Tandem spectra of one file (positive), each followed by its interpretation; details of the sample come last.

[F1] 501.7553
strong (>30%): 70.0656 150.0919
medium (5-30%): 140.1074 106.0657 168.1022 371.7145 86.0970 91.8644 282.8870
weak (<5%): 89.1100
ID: Small ions: 150.0919 C9H12NO+, 106.0657 C7H8N+, 86.0970 C5H12N+, 70.0656 C4H8N+. Often a marker: 70.0656 (proline immonium); isomers are possible. Formula: undetermined. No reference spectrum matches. RT 3.2 min.

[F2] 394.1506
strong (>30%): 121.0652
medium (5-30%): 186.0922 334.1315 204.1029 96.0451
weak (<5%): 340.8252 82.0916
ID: Small ions: 96.0451 C5H6NO+. Ranked ion formulas (unconfirmed): C20H28NO3S2+ 0.14. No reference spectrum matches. RT 0.4 min.

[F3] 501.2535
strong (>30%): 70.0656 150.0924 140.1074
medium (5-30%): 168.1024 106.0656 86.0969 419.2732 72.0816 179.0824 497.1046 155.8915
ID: Small ions: 150.0924 C9H12NO+, 106.0656 C7H8N+, 86.0969 C5H12N+, 72.0816 C4H10N+, 70.0656 C4H8N+. Often a marker: 70.0656 (proline immonium); isomers are possible. Ranked ion formulas (unconfirmed): C34H33N2O2+ 0.16; C26H37N4O4S+ 0.08. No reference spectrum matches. RT 3.2 min.

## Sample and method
Organism: Cyanobacteria
Instrument: Q Exactive
Method: Q Exactive positive, data-dependent top 5
Title: Cyanobacteria 2286 metabolomics on Q Exactive
Keywords: Cyanobacteria
